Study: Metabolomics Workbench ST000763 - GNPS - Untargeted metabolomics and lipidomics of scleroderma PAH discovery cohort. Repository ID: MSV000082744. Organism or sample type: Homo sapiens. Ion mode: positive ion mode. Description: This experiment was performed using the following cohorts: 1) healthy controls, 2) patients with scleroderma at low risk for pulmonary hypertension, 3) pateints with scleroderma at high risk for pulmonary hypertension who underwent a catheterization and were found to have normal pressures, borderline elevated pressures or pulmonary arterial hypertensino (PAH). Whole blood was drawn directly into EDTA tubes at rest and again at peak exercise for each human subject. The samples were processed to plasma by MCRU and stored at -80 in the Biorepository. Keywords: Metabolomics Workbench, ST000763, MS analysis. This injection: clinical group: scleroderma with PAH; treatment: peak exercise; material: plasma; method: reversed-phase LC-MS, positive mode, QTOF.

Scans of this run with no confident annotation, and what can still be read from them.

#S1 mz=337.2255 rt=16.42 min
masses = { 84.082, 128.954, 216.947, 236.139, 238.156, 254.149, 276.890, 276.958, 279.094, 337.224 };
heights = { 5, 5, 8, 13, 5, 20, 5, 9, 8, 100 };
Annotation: Unassigned.

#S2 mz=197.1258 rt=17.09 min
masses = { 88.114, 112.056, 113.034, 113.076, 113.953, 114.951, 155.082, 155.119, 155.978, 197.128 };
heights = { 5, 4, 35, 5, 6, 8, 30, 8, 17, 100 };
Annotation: Fragment formulas: 155.082 C7H11N2O2+, 113.034 C4H5N2O2+. Likely formula C10H16N2O2 ([M+H]+, ion C10H17N2O2+).

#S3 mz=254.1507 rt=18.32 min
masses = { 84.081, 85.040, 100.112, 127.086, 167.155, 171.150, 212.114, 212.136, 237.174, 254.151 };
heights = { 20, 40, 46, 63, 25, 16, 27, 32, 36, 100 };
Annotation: Small ions: 100.112 C6H14N+, 85.040 C3H5N2O+, 84.081 C5H10N+. Commonly read as 84.081 (lysine or pipecolate immonium), though other structures fit.

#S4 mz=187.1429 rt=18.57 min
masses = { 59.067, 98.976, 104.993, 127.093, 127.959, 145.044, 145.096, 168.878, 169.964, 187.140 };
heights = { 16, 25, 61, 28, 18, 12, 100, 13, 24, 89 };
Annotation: Neutral losses: C3H6 to 145.096.
